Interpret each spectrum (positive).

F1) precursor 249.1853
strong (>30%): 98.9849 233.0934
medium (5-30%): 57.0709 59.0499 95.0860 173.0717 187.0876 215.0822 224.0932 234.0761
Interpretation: Ion formula C16H25O2+; adduct and structure open. A better scan would help confirm this. Much of the strong signal is not assigned to this ion. Observed at 1365 s.

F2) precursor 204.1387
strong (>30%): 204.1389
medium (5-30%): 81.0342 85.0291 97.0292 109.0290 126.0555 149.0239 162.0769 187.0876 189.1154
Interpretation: Low-mass fragments fit 81.0342 C5H5O+. No confident formula. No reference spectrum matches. Observed at 1367 s.

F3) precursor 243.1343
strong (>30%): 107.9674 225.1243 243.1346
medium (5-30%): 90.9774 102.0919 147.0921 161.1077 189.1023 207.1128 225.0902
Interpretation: Best ion formula, uncertain: C11H19N2O4+. Observed at 1368 s.

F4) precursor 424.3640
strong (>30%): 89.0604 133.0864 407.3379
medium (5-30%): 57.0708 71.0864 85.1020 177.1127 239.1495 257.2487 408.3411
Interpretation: [M+NH4]+ of C22H46O6; probably Laureth-5, CCCCCCCCCCCCOCCOCCOCCOCCOCCO or a near isomer. Likely class: Organooxygen compounds. Confidence 0.75. Observed at 1368 s.
Peak formulas, by exact mass: 57.0708 C4H9+ | 71.0864 C5H11+ | 85.1020 C6H13+ | 239.1495 C10H23O6+ | 407.3379 C22H47O6+
Possible structures for C22H46O6 [M+NH4]+ (probability): Laureth-5, CCCCCCCCCCCCOCCOCCOCCOCCOCCO 0.75 | something else 0.25

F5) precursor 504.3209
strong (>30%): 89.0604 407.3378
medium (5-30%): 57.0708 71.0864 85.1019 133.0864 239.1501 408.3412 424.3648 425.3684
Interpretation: [M+NH4]+ of C22H46O9S; probably C12-alkyl-5-ethoxy-sulfate, CCCCCCCCCCCCOCCOCCOCCOCCOCCOS(=O)(=O)O or a near isomer. Likely class: Organic sulfuric acids and derivatives. Confidence 0.71. Observed at 1369 s.
Peak formulas, by exact mass: 57.0708 C4H9+ | 71.0864 C5H11+ | 85.1019 C6H13+ | 89.0604 C4H9O2+ | 133.0864 C6H13O3+ | 239.1501 C10H23O6+ | 407.3378 C22H47O6+
Possible structures for C22H46O9S [M+NH4]+ (probability): C12-alkyl-5-ethoxy-sulfate, CCCCCCCCCCCCOCCOCCOCCOCCOCCOS(=O)(=O)O 0.71 | something else 0.29

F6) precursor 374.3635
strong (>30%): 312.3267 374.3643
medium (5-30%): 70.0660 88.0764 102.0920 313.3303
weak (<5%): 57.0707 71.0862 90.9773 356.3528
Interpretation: Ion formula C22H48NO3+; adduct and structure open. Observed at 1369 s.

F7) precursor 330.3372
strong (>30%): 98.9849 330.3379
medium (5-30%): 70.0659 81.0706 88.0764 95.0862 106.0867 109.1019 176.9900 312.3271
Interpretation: Ion formula C20H44NO2+; adduct and structure open. Observed at 1369 s.

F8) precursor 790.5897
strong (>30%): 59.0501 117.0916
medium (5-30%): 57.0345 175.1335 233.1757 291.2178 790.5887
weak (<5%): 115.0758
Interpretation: [M+NH4]+ of C39H80O14, probably CC(O)COC(C)COC(C)COC(C)COC(C)COC(C)COC(C)COC(C)COC(C)COC(C)COC(C)COC(C)COC(C)CO. Likely class: Organooxygen compounds. Confidence 0.77. Observed at 1370 s.
Peak formulas, by exact mass: 57.0345 C3H5O+ | 59.0501 C3H7O+ | 115.0758 C6H11O2+ | 117.0916 C6H13O2+ | 175.1335 C9H19O3+ | 233.1757 C12H25O4+ | 291.2178 C15H31O5+ | 790.5887 precursor
Possible structures for C39H80O14 [M+NH4]+ (probability): CC(O)COC(C)COC(C)COC(C)COC(C)COC(C)COC(C)COC(C)COC(C)COC(C)COC(C)COC(C)COC(C)CO 0.77 | something else 0.23

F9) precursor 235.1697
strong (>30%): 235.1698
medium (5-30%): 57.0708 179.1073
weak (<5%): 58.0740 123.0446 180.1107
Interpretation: [M+H]+ of C15H22O2, probably 3,5-Ditert-butyl-4-hydroxybenzaldehyde, CC(C)(C)c1cc(C=O)cc(C(C)(C)C)c1O. Confidence 0.88. Observed at 1371 s.
Peak formulas, by exact mass: 57.0708 C4H9+ (*C(C)(C)C) | 123.0446 C7H7O2+ | 179.1073 C11H15O2+ (*c1cc(C=O)cc(C(C)(C)C)c1O) | 235.1698 precursor
Possible structures for C15H22O2 [M+H]+ (probability): 3,5-Ditert-butyl-4-hydroxybenzaldehyde, CC(C)(C)c1cc(C=O)cc(C(C)(C)C)c1O 0.88 | 3,5-Di-tert-butylsalicylaldehyde, CC(C)(C)c1cc(C=O)c(O)c(C(C)(C)C)c1 0.06 | something else 0.06

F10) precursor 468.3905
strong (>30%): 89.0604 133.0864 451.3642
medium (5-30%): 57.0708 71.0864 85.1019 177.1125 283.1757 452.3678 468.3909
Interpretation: [M+NH4]+ of C24H50O7; a weak lead is Hexaethylene glycol monododecyl ether, CCCCCCCCCCCCOCCOCCOCCOCCOCCOCCO or something close to it. Likely class: Organooxygen compounds. Confidence 0.56. Observed at 1371 s.
Peak formulas, by exact mass: 57.0708 C4H9+ | 71.0864 C5H11+ | 85.1019 C6H13+ | 451.3642 C24H51O7+ | 468.3909 precursor
Possible structures for C24H50O7 [M+NH4]+ (probability): Hexaethylene glycol monododecyl ether, CCCCCCCCCCCCOCCOCCOCCOCCOCCOCCO 0.56 | something else 0.44

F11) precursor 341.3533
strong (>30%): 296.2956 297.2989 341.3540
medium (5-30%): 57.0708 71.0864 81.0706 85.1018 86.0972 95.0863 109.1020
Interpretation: [M+H]+ of C21H44N2O; a weak lead is N-[3-(dimethylamino)propyl]hexadecanamide, CCCCCCCCCCCCCCCC(=O)NCCCN(C)C or something close to it. Likely class: Fatty Acyls. Confidence 0.67. Observed at 1372 s.
Peak formulas, by exact mass: 57.0708 C4H9+ | 71.0864 C5H11+ | 81.0706 C6H9+ | 85.1018 C6H13+ | 86.0972 C5H12N+ | 95.0863 C7H11+ | 109.1020 C8H13+ | 296.2956 C19H38NO+ | 341.3540 precursor
Possible structures for C21H44N2O [M+H]+ (probability): N-[3-(dimethylamino)propyl]hexadecanamide, CCCCCCCCCCCCCCCC(=O)NCCCN(C)C 0.67 | something else 0.33

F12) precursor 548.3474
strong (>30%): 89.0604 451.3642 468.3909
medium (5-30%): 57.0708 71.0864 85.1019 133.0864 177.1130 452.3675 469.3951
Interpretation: [M+NH4]+ of C24H50O10S; a weak lead is CCCCCCCCCCCCOCCOCCOCCOCCOCCOCCOS(=O)(=O)O or something close to it. Likely class: Organic sulfuric acids and derivatives. Confidence 0.64. Observed at 1372 s.
Peak formulas, by exact mass: 57.0708 C4H9+ | 71.0864 C5H11+ | 85.1019 C6H13+ | 89.0604 C4H9O2+ | 133.0864 C6H13O3+ | 177.1130 C8H17O4+ | 451.3642 C24H51O7+
Possible structures for C24H50O10S [M+NH4]+ (probability): CCCCCCCCCCCCOCCOCCOCCOCCOCCOCCOS(=O)(=O)O 0.64 | something else 0.36

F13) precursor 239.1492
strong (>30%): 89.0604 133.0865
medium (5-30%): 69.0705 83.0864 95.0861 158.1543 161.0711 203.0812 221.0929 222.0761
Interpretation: Tentatively pentaethylene glycol, OCCOCCOCCOCCOCCO (C10H22O6, [M+H]+). Likely class: Organooxygen compounds. Confidence 0.63. Observed at 1373 s.
Peak formulas, by exact mass: 69.0705 C5H9+ | 83.0864 C6H11+ | 89.0604 C4H9O2+ | 95.0861 C7H11+ | 133.0865 C6H13O3+
Possible structures for C10H22O6 [M+H]+ (probability): pentaethylene glycol, OCCOCCOCCOCCOCCO 0.63 | something else 0.37

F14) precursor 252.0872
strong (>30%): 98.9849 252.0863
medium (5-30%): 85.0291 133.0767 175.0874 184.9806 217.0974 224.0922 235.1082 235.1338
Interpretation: Best ion formula, uncertain: C12H14NO5+. This spectrum alone may not be enough to confirm it. Much of the strong signal is not assigned to this ion. Observed at 1373 s.

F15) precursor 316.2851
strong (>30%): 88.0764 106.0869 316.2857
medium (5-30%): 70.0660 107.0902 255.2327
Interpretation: [M+H]+ of C18H37NO3; a weak lead is N,N-bis(2-hydroxyethyl)tetradecanamide, CCCCCCCCCCCCCC(=O)N(CCO)CCO or something close to it. Likely class: Fatty Acyls. Confidence 0.61. Observed at 1373 s.
Peak formulas, by exact mass: 70.0660 C4H8N+ | 88.0764 C4H10NO+ | 106.0869 C4H12NO2+ | 255.2327 C16H31O2+ | 316.2857 precursor
Possible structures for C18H37NO3 [M+H]+ (probability): N,N-bis(2-hydroxyethyl)tetradecanamide, CCCCCCCCCCCCCC(=O)N(CCO)CCO 0.61 | something else 0.39

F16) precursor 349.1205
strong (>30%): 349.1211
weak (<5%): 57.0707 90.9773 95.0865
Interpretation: Best ion formula, uncertain: C20H22KO3+. This ion alone may not settle the call. Confidence 0.82. Observed at 1375 s.
Peak formulas, by exact mass: 57.0707 C4H9+ | 95.0865 C7H11+ | 349.1211 precursor

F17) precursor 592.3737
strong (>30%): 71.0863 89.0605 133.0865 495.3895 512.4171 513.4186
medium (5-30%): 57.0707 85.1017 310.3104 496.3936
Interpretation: [M+NH4]+ of C26H54O11S; a weak lead is CCCCCCCCCCCCOCCOCCOCCOCCOCCOCCOCCOS(=O)(=O)O or something close to it. Observed at 1376 s.

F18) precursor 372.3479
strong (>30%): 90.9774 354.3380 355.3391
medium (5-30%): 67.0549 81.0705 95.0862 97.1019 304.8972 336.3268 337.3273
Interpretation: Likely formula C22H45NO3 ([M+H]+, ion C22H46NO3+). Confidence 0.89. Observed at 1376 s.
Peak formulas, by exact mass: 67.0549 C5H7+ | 81.0705 C6H9+ | 95.0862 C7H11+ | 97.1019 C7H13+ | 354.3380 C22H44NO2+

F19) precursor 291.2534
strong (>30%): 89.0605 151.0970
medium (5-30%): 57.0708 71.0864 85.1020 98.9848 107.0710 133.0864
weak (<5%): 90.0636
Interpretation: [M+H]+ of C16H34O4; a weak lead is 2-[2-(2-decoxyethoxy)ethoxy]ethanol, CCCCCCCCCCOCCOCCOCCO or something close to it. Likely class: Organooxygen compounds. Confidence 0.54. Observed at 1376 s.
Peak formulas, by exact mass: 57.0708 C4H9+ | 71.0864 C5H11+ | 85.1020 C6H13+ | 107.0710 C4H11O3+ | 151.0970 C6H15O4+
Possible structures for C16H34O4 [M+H]+ (probability): 2-[2-(2-decoxyethoxy)ethoxy]ethanol, CCCCCCCCCCOCCOCCOCCO 0.54 | 2-[2-(2-decan-2-yloxyethoxy)ethoxy]ethanol, CCCCCCCCC(C)OCCOCCOCCO 0.04 | something else 0.42

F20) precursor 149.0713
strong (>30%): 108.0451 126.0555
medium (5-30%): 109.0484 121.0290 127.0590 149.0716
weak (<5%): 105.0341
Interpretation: Best ion formula, uncertain: C8H9N2O+. Much of the strong signal is not assigned to this ion. Observed at 1377 s.

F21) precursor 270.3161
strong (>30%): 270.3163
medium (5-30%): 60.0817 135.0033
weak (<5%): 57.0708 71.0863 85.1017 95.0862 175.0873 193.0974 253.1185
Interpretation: Best ion formula, uncertain: C18H40N+. This spectrum alone may not be enough to confirm it. Observed at 1377 s.

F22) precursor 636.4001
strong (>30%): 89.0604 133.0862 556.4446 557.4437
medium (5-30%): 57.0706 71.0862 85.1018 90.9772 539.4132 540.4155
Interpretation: Best ion formula, uncertain: C28H62NO12S+. Confidence 0.89. Observed at 1377 s.
Peak formulas, by exact mass: 57.0706 C4H9+ | 71.0862 C5H11+ | 85.1018 C6H13+ | 89.0604 C4H9O2+ | 133.0862 C6H13O3+

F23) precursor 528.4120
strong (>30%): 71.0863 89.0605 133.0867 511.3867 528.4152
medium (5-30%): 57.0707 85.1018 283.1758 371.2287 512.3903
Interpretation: [M+NH4]+ of C26H54O9; a weak lead is CCCCCCCCCCOCCOCCOCCOCCOCCOCCOCCOCCO or something close to it. Likely class: Organooxygen compounds. Confidence 0.69. Observed at 1377 s.
Peak formulas, by exact mass: 57.0707 C4H9+ | 71.0863 C5H11+ | 85.1018 C6H13+ | 89.0605 C4H9O2+ | 133.0867 C6H13O3+ | 283.1758 C12H27O7+ | 371.2287 C16H35O9+ | 511.3867 C26H55O9+ | 528.4152 precursor
Possible structures for C26H54O9 [M+NH4]+ (probability): CCCCCCCCCCOCCOCCOCCOCCOCCOCCOCCOCCO 0.69 | something else 0.31

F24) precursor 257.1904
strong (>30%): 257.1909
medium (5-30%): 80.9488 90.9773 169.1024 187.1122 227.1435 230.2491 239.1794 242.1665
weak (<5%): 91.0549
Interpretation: Low-mass fragments fit 169.1024 C13H13+, 91.0549 C7H7+. No confident formula. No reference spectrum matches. Observed at 1377 s.

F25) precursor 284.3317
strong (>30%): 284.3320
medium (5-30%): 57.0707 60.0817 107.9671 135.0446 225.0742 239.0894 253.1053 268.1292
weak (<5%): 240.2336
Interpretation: Ion formula C19H42N+; adduct and structure open. Observed at 1377 s.

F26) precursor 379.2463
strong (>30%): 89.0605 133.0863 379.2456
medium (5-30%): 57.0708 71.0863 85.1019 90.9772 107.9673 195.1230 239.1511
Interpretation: Low-mass fragments fit 133.0863 C6H13O3+, 89.0605 C4H9O2+, 85.1019 C6H13+, 71.0863 C5H11+. Commonly read as 133.0863 (polyethylene glycol unit), 89.0605 (polyethylene glycol unit), though other structures fit. No confident formula. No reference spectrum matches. Observed at 1378 s.

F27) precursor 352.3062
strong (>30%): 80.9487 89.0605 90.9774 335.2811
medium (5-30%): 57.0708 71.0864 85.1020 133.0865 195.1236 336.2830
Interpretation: [M+NH4]+ of C18H38O5; a weak lead is 2-[2-[2-(2-decoxyethoxy)ethoxy]ethoxy]ethanol, CCCCCCCCCCOCCOCCOCCOCCO or something close to it. Likely class: Organooxygen compounds. Confidence 0.59. Observed at 1379 s.
Peak formulas, by exact mass: 57.0708 C4H9+ | 71.0864 C5H11+ | 85.1020 C6H13+ | 195.1236 C8H19O5+ | 335.2811 C18H39O5+
Possible structures for C18H38O5 [M+NH4]+ (probability): 2-[2-[2-(2-decoxyethoxy)ethoxy]ethoxy]ethanol, CCCCCCCCCCOCCOCCOCCOCCO 0.59 | 2-[2-[2-[2-(8-methylnonoxy)ethoxy]ethoxy]ethoxy]ethanol, CC(C)CCCCCCCOCCOCCOCCOCCO 0.07 | something else 0.34

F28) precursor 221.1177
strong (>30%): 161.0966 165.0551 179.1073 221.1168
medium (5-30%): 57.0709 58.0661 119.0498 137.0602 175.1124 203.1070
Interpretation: Losses from the precursor: C2H2O to 179.1073, CH2O2 to 175.1124, C4H8 to 165.0551, C2H4O2 to 161.0966. Low-mass fragments fit 161.0966 C11H13O+. No confident formula. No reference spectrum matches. Observed at 1379 s.

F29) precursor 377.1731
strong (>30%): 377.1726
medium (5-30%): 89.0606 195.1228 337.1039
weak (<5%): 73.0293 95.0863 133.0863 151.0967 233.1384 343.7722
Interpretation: Low-mass fragments fit 133.0863 C6H13O3+, 95.0863 C7H11+, 89.0606 C4H9O2+, 73.0293 C3H5O2+. Commonly read as 133.0863 (polyethylene glycol unit), 89.0606 (polyethylene glycol unit), though other structures fit. No confident formula. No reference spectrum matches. Observed at 1379 s.

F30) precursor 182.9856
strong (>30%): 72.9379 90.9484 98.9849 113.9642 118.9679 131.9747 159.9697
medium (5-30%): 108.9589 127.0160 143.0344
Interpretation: Likely inorganic or metal-containing ion. A better scan would help confirm this. Confidence 0.78. Observed at 1380 s.

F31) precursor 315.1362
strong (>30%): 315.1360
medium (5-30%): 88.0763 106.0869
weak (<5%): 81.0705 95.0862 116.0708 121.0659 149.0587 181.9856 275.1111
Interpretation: Ion formula C17H24KO3+; adduct and structure open. This ion alone may not settle the call. Observed at 1380 s.

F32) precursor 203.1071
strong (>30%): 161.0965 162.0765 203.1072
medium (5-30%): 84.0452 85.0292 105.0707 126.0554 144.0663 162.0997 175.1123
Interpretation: Best ion formula, uncertain: C13H15O2+. Confidence 0.63. Observed at 1380 s.
Peak formulas, by exact mass: 85.0292 C4H5O2+ | 105.0707 C8H9+ | 161.0965 C11H13O+ | 175.1123 C12H15O+ | 203.1072 precursor

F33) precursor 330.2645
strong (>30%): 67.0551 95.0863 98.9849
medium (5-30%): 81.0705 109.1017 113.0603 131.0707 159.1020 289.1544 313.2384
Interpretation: Likely formula C18H32O4 ([M+NH4]+, ion C18H36NO4+). Confidence 0.89. Observed at 1381 s.
Peak formulas, by exact mass: 67.0551 C5H7+ | 81.0705 C6H9+ | 95.0863 C7H11+ | 109.1017 C8H13+ | 113.0603 C6H9O2+ | 131.0707 C6H11O3+ | 159.1020 C8H15O3+ | 313.2384 C18H33O4+

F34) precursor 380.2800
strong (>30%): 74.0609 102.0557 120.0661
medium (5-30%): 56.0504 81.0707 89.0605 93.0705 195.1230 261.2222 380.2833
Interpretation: Likely formula C22H37NO4 ([M+H]+, ion C22H38NO4+). Likely class: Carboxylic acids and derivatives. Confidence 0.97. Observed at 1382 s.
Peak formulas, by exact mass: 56.0504 C3H6N+ | 74.0609 C3H8NO+ | 81.0707 C6H9+ | 93.0705 C7H9+ | 102.0557 C4H8NO2+ | 120.0661 C4H10NO3+ | 261.2222 C18H29O+ | 380.2833 precursor

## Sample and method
Sample origin: Cyrtopodium glutiniferum
Mass spectrometer: Q Exactive Plus
Preparation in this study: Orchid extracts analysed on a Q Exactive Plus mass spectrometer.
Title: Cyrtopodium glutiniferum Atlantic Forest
